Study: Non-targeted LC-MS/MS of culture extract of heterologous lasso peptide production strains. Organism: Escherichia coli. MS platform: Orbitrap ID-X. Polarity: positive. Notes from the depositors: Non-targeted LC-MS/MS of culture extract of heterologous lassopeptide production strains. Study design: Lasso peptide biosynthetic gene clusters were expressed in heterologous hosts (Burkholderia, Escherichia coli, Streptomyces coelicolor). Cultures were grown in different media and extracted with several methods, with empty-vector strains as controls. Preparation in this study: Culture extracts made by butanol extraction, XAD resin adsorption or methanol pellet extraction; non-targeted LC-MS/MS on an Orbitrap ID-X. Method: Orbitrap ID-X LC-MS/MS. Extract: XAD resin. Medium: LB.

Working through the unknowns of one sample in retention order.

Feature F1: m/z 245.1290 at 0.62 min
171.1494 | 6.8
154.0738 | 14.6 (C7H10N2O2+•)
129.1386 | 18.2
129.1022 | 12.4 (C6H13N2O+ loss of C8H4O)
120.0808 | 64.4 (C8H10N+ loss of C6H7NO2)
112.1120 | 37.2
110.0713 | 8.8
100.0756 | 40.1 (C5H10NO+ loss of C9H7NO)
98.0964 | 16.8 (C6H12N+ loss of C8H5NO2)
98.0600 | 20.6 (C5H8NO+ loss of C9H9NO)
86.0963 | 50.2 (C5H12N+ loss of C9H5NO2)
85.0840 | 7.1
84.0807 | 91.0 (C5H10N+ loss of C9H7NO2)
84.0443 | 7.6 (C4H6NO+ loss of C10H11NO)
72.0806 | 8.1 (C4H10N+ loss of C10H7NO2)
70.0650 | 100.0 (C4H8N+ loss of C10H9NO2)
68.0494 | 13.7 (C4H6N+ loss of C10H11NO2)
56.0494 | 7.8 (C3H6N+ loss of C11H11NO2)
Which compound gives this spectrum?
[M+H]+ of C14H16N2O2; probably cyclo(L-Phe-D-Pro), O=C1NC(Cc2ccccc2)C(=O)N2CCCC12 or a near isomer. Confidence 0.78.
Possible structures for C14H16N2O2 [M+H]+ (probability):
- cyclo(L-Phe-D-Pro), O=C1NC(Cc2ccccc2)C(=O)N2CCCC12 78%
- O=C1NC(=O)C(Cc2ccccc2)N2CCCC12 4%
- none of these 18%

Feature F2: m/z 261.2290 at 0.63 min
187.1458 | 20.0
136.0767 | 19.8 (C8H10NO+ loss of C4H19N3O)
129.1396 | 42.3 (C7H17N2+ loss of C5H12N2O2)
129.1032 | 11.0 (C6H13N2O+ loss of C6H16N2O)
120.0817 | 89.1 (C8H10N+ loss of C4H19N3O2)
116.0714 | 43.3 (C5H10NO2+ loss of C7H19N3)
114.0558 | 13.2 (C5H8NO2+ loss of C7H21N3)
112.1128 | 100.0 (C7H14N+ loss of C5H15N3O2)
110.0720 | 25.4 (C5H8N3+ loss of C7H21NO2)
107.0498 | 10.4 (C7H7O+ loss of C5H22N4O)
98.0606 | 9.1 (C5H8NO+ loss of C7H21N3O)
86.0606 | 30.8 (C4H8NO+ loss of C8H21N3O)
84.0813 | 78.7 (C5H10N+ loss of C7H19N3O2)
84.0449 | 8.3 (C4H6NO+ loss of C8H23N3O)
72.0812 | 15.4 (C4H10N+ loss of C8H19N3O2)
70.0655 | 56.1 (C4H8N+ loss of C8H21N3O2)
68.0498 | 18.3 (C4H6N+ loss of C8H23N3O2)
58.0655 | 11.4 (C3H8N+)
Best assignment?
Ion formula probably C12H29N4O2+. Confidence 0.57.
Possible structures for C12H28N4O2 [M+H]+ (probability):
- NCCCNCCCCNCCCNCC(=O)O 6%
- NCCCNCCCCNCCCNC(=O)CO (in silico) 5%
- none of these 89%

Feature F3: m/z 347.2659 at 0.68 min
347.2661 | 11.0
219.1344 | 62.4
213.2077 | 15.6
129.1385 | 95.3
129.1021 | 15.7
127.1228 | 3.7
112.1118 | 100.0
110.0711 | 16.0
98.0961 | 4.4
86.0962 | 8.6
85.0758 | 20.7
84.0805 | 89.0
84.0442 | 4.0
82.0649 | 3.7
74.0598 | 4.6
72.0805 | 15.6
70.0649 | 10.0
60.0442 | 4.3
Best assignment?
Low-mass fragments fit 129.1385 C7H17N2+, 112.1118 C7H14N+, 110.0711 C5H8N3+, 86.0962 C5H12N+, 85.0758 C4H9N2+, 84.0805 C5H10N+, 72.0805 C4H10N+, 70.0649 C4H8N+. Formula candidates: C16H35N4O4+, score 0.31. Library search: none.

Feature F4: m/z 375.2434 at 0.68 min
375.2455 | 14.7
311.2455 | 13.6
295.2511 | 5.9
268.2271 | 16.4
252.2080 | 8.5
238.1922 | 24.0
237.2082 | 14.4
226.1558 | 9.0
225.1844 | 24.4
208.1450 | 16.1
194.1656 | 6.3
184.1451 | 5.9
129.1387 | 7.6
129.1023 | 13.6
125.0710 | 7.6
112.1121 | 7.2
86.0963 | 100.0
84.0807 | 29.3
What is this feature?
Low-mass fragments fit 129.1387 C7H17N2+, 129.1023 C6H13N2O+, 125.0710 C6H9N2O+, 112.1121 C7H14N+, 86.0963 C5H12N+, 84.0807 C5H10N+. Formula candidates: C17H35N4O3S+, score 0.34. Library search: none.

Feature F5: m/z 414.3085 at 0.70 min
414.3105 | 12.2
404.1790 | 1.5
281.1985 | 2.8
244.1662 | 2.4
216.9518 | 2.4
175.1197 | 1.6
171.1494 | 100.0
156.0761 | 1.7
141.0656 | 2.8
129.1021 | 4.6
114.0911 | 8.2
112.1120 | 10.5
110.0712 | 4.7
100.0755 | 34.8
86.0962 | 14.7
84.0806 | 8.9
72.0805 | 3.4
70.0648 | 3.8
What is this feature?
Low-mass fragments fit 171.1494 C9H19N2O+, 112.1120 C7H14N+, 86.0962 C5H12N+, 84.0806 C5H10N+. Formula candidates: C20H40N5O4+, score 0.25. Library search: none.

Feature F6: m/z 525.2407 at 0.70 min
406.1827 | 10.6 (C16H28N3O9+ loss of C4H9NO3)
388.1718 | 18.7 (C16H26N3O8+ loss of C4H11NO4)
370.1608 | 4.6
364.1710 | 100.0 (C14H26N3O8+ loss of C6H11NO4)
346.1604 | 12.1 (C14H24N3O7+ loss of C6H13NO5)
328.1468 | 5.6
284.1702 | 4.8 (C11H26NO7+)
266.1613 | 5.0 (C11H24NO6+)
199.1059 | 3.8
175.1075 | 25.0 (C7H15N2O3+)
163.1073 | 5.6 (C6H15N2O3+)
162.0755 | 9.5 (C6H12NO4+)
144.0653 | 3.7
129.1019 | 6.6 (C6H13N2O+)
127.0862 | 3.3
126.0544 | 3.5
110.0709 | 12.4 (C5H8N3+)
70.0648 | 3.1
What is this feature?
Ion formula probably C20H37N4O12+. Another ion of the same compound would help confirm this. Confidence 0.76.

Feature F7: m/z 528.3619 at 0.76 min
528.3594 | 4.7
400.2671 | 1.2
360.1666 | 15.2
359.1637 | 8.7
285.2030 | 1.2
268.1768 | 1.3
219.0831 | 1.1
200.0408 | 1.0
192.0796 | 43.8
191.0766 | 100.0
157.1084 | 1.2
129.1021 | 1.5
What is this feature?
Ion formula probably C23H46N9O5+. This scan alone may not settle the call. Confidence 0.76.

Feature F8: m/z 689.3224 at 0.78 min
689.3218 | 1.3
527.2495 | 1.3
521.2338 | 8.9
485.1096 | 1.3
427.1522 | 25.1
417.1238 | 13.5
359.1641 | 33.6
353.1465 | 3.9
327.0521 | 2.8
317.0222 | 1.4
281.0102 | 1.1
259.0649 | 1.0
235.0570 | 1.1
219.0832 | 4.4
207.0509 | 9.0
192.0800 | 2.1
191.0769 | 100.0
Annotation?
Formula candidates: C38H49N4O4S2+, score 0.10. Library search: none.

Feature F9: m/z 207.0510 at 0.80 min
179.0928 | 6.4
136.0869 | 9.2
110.0712 | 38.5
104.1069 | 6.9
102.0913 | 10.3
95.0604 | 13.8
86.0963 | 12.2
84.0806 | 66.2
84.0443 | 13.2 (C4H6NO+ loss of H7NNaO3P)
83.0604 | 6.9 (C4H7N2+ loss of H6NaO4P)
82.0525 | 13.4
81.0446 | 7.1 (C4H5N2+ loss of H8NaO4P)
80.9477 | 17.2
72.0807 | 100.0 (C4H10N+ loss of H3NNaO4P)
70.0650 | 60.6 (C4H8N+ loss of H5NNaO4P)
58.0651 | 13.0 (C3H8N+ loss of CH5NNaO4P)
56.0494 | 9.4 (C3H6N+ loss of CH7NNaO4P)
55.0543 | 7.3 (C4H7+ loss of H6N2NaO4P)
Best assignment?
C4H13N2NaO4P+; most likely C4H13N2O4P as [M+Na]+. No structure assigned. This scan alone may not settle the call. Confidence 0.83.

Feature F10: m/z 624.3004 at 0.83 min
624.2945 | 6.8 (C27H42N7O10+ precursor)
606.2884 | 8.3 (C27H40N7O9+ loss of H2O)
390.1898 | 14.5
383.2312 | 4.7
382.2278 | 4.9
372.1790 | 15.8 (C17H22N7O3+)
354.1679 | 100.0
253.1299 | 26.6 (C11H17N4O3+)
244.1662 | 12.0 (C11H22N3O3+)
235.1195 | 69.3 (C11H15N4O2+)
227.1588 | 6.3
226.1557 | 9.5 (C11H20N3O2+)
217.1089 | 5.9 (C11H13N4O+)
156.0770 | 31.7 (C6H10N3O2+)
129.1024 | 13.8 (C6H13N2O+)
110.0714 | 22.4 (C5H8N3+)
102.0551 | 4.9 (C4H8NO2+)
84.0808 | 6.9 (C5H10N+)
What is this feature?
Ion formula probably C27H42N7O10+. This scan alone may not settle the call. Confidence 0.55.

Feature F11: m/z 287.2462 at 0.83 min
287.2454 | 2.0 (C14H31N4O2+ precursor)
171.1494 | 44.2 (C9H19N2O+ loss of C5H12N2O)
157.1335 | 1.7
156.0768 | 1.4
142.1227 | 2.9
130.0861 | 2.2
129.1386 | 3.0
129.1022 | 7.7 (C6H13N2O+ loss of C8H18N2O)
112.1119 | 4.9 (C7H14N+ loss of C7H17N3O2)
110.0711 | 3.5
100.0755 | 100.0 (C5H10NO+ loss of C9H21N3O)
86.0962 | 5.1 (C5H12N+)
86.0598 | 1.3
84.0806 | 15.2 (C5H10N+)
84.0442 | 5.6 (C4H6NO+)
72.0806 | 4.1 (C4H10N+)
70.0649 | 12.5 (C4H8N+)
58.0650 | 1.8
What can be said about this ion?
[M+H]+ of C14H30N4O2, probably N1,N12-Diacetylspermine, CC(=O)NCCCNCCCCNCCCNC(C)=O. Class: Carboximidic acids and derivatives. Confidence 0.71.
Possible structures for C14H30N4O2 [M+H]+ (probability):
- N1,N12-Diacetylspermine, CC(=O)NCCCNCCCCNCCCNC(C)=O 71%
- none of these 29%

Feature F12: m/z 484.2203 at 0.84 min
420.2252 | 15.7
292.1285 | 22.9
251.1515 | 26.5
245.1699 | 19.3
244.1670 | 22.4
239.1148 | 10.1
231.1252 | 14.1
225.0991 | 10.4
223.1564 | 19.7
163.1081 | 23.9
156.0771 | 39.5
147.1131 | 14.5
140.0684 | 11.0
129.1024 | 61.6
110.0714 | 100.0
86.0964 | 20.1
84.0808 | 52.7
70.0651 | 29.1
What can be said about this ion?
Low-mass fragments fit 163.1081 C6H15N2O3+, 147.1131 C6H15N2O2+, 129.1024 C6H13N2O+, 110.0714 C5H8N3+, 86.0964 C5H12N+, 84.0808 C5H10N+, 70.0651 C4H8N+. Formula candidates: C24H30N5O6+, score 0.14. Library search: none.

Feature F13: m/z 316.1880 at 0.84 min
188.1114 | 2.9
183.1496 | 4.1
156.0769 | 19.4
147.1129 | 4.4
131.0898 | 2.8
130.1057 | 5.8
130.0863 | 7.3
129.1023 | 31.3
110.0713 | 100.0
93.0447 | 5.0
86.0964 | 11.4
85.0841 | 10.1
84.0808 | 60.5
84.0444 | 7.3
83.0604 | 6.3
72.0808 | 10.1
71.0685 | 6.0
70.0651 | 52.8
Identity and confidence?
Low-mass fragments fit 156.0769 C6H10N3O2+, 130.0863 C6H12NO2+, 129.1023 C6H13N2O+, 110.0713 C5H8N3+, 93.0447 C5H5N2+, 86.0964 C5H12N+, 84.0808 C5H10N+, 84.0444 C4H6NO+, 83.0604 C4H7N2+, 72.0808 C4H10N+, 70.0651 C4H8N+. Formula: undetermined. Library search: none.

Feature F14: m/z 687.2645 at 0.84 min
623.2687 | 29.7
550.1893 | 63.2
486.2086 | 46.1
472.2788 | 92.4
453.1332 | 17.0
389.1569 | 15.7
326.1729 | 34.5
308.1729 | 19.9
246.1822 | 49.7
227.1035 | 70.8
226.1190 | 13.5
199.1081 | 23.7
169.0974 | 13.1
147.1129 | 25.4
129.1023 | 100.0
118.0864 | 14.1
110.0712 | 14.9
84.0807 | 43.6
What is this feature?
Low-mass fragments fit 169.0974 C8H13N2O2+, 147.1129 C6H15N2O2+, 129.1023 C6H13N2O+, 118.0864 C5H12NO2+, 110.0712 C5H8N3+, 84.0807 C5H10N+. Formula: undetermined. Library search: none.

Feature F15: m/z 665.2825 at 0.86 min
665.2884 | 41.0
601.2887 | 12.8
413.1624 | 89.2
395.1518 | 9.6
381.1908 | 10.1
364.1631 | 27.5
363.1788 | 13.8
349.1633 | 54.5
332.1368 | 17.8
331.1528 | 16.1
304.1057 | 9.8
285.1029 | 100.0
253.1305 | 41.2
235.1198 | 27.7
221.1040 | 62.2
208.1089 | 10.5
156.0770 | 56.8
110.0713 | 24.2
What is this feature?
Low-mass fragments fit 156.0770 C6H10N3O2+, 110.0713 C5H8N3+. Formula: undetermined. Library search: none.

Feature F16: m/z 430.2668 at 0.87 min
331.1614 | 18.5 (C13H23N4O6+ loss of C6H13N)
244.1659 | 36.6 (C11H22N3O3+ loss of C8H14N2O3)
226.1555 | 11.3 (C11H20N3O2+)
226.1191 | 19.5 (C10H16N3O3+)
217.0823 | 9.8 (C8H13N2O5+)
216.0984 | 14.0 (C8H14N3O4+)
203.1030 | 10.4 (C8H15N2O4+)
197.1287 | 11.8 (C10H17N2O2+)
169.1338 | 19.5 (C9H17N2O+)
159.1129 | 10.7 (C7H15N2O2+)
147.1129 | 11.9 (C6H15N2O2+)
136.0619 | 33.6 (C5H6N5+)
129.1023 | 39.2 (C6H13N2O+)
115.0867 | 9.6 (C5H11N2O+)
84.0808 | 34.6 (C5H10N+)
84.0444 | 11.5 (C4H6NO+)
72.0808 | 20.1 (C4H10N+)
70.0651 | 100.0 (C4H8N+)
Best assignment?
C19H36N5O6+; most likely C19H35N5O6 as [M+H]+. No structure assigned. Confidence 0.87.

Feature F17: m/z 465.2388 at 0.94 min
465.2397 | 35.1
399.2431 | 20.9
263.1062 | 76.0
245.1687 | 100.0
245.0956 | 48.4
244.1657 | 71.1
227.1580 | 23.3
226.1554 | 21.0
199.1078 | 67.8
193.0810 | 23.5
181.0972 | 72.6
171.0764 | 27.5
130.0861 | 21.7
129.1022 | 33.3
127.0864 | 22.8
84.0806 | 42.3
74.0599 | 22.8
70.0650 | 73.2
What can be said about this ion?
Low-mass fragments fit 171.0764 C7H11N2O3+, 129.1022 C6H13N2O+, 84.0806 C5H10N+, 74.0599 C3H8NO+, 70.0650 C4H8N+. Formula: undetermined. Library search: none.

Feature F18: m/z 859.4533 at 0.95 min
431.2304 | 12.8
430.2302 | 11.6
413.2155 | 1.4
332.1449 | 1.5
317.1461 | 1.9
283.0930 | 2.0
229.1377 | 1.9
228.1348 | 6.4 (C10H18N3O3+)
211.1081 | 2.3
204.1061 | 26.3
203.1029 | 100.0 (C8H15N2O4+)
200.1395 | 1.2
185.0924 | 2.2
183.1129 | 2.3
Best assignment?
C36H63N10O14+; most likely C18H31N5O7 as [2M+H]+. No structure assigned. Another ion of the same compound would help confirm this. Confidence 0.82.

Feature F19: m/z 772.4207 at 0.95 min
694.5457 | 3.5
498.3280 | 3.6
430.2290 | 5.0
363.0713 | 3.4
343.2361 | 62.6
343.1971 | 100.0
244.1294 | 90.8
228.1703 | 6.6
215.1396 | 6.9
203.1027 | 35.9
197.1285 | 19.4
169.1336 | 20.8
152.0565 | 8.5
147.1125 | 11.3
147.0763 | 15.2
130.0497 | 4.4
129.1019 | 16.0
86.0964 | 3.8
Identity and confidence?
Low-mass fragments fit 169.1336 C9H17N2O+, 147.1125 C6H15N2O2+, 147.0763 C5H11N2O3+. Formula: undetermined. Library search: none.

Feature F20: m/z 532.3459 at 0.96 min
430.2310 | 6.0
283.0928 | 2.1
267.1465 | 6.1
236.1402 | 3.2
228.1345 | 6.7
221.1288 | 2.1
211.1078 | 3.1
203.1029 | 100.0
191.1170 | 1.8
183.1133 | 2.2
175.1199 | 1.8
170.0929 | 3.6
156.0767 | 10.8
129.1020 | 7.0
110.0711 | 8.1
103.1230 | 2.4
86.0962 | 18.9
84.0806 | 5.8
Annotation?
Low-mass fragments fit 156.0767 C6H10N3O2+, 110.0711 C5H8N3+, 86.0962 C5H12N+, 84.0806 C5H10N+. Formula: undetermined. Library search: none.

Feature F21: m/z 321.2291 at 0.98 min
321.2302 | 22.5 (C17H29N4O2+ precursor)
276.2082 | 8.4 (C16H26N3O+ loss of CH3NO)
175.1224 | 15.8 (C11H15N2+ loss of C6H14N2O2)
171.1497 | 11.1 (C9H19N2O+ loss of C8H10N2O)
156.0771 | 9.8 (C6H10N3O2+ loss of C11H19N)
136.0759 | 8.8 (C8H10NO+ loss of C9H19N3O)
130.0866 | 7.5 (C6H12NO2+ loss of C11H17N3)
129.1024 | 43.1 (C6H13N2O+ loss of C11H16N2O)
112.1122 | 10.9 (C7H14N+)
110.0713 | 69.6 (C5H8N3+)
86.0964 | 28.5 (C5H12N+)
84.0808 | 100.0 (C5H10N+)
84.0443 | 14.3 (C4H6NO+)
74.0599 | 6.8 (C3H8NO+)
72.0807 | 11.8 (C4H10N+)
70.0651 | 85.8 (C4H8N+)
70.0287 | 9.7 (C3H4NO+)
60.0444 | 8.1 (C2H6NO+)
Which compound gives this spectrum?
Ion formula probably C17H29N4O2+. Another ion of the same compound would help confirm this. Confidence 0.83.

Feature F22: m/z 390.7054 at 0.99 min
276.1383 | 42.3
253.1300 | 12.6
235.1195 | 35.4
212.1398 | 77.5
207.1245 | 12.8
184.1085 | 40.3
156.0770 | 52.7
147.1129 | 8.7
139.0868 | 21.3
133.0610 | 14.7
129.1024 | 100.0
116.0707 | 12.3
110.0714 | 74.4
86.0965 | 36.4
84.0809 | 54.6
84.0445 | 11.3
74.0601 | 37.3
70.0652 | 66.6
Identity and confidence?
Low-mass fragments fit 156.0770 C6H10N3O2+, 147.1129 C6H15N2O2+, 139.0868 C7H11N2O+, 129.1024 C6H13N2O+, 116.0707 C5H10NO2+, 110.0714 C5H8N3+, 86.0965 C5H12N+, 84.0809 C5H10N+, 84.0445 C4H6NO+, 74.0601 C3H8NO+, 70.0652 C4H8N+. Formula: undetermined. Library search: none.

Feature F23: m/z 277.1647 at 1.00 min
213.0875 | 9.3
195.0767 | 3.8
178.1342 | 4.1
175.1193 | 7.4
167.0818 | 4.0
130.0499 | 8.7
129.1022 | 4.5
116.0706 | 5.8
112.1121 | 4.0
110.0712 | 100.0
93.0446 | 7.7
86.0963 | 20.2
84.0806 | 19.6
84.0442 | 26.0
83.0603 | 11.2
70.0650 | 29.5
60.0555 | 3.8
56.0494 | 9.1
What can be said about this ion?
Low-mass fragments fit 116.0706 C5H10NO2+, 110.0712 C5H8N3+, 93.0446 C5H5N2+, 86.0963 C5H12N+, 84.0806 C5H10N+, 84.0442 C4H6NO+, 83.0603 C4H7N2+, 70.0650 C4H8N+, 56.0494 C3H6N+. Formula: undetermined. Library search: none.

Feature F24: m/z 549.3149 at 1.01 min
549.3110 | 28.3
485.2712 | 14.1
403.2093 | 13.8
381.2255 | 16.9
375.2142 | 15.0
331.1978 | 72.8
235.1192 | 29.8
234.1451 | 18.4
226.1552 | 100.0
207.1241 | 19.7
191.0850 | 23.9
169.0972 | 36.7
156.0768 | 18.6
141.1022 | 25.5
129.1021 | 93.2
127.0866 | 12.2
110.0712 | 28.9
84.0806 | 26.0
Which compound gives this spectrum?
Low-mass fragments fit 169.0972 C8H13N2O2+, 156.0768 C6H10N3O2+, 141.1022 C7H13N2O+, 129.1021 C6H13N2O+, 127.0866 C6H11N2O+, 110.0712 C5H8N3+, 84.0806 C5H10N+. Formula candidates: C24H45N4O10+, score 0.09. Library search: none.

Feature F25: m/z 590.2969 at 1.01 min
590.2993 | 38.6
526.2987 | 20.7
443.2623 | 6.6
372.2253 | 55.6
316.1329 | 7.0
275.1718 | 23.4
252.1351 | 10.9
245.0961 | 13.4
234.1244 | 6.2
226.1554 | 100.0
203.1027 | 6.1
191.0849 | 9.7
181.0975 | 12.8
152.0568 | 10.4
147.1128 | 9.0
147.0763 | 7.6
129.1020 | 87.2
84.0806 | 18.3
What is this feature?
Low-mass fragments fit 147.1128 C6H15N2O2+, 147.0763 C5H11N2O3+, 84.0806 C5H10N+. Formula: undetermined. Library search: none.
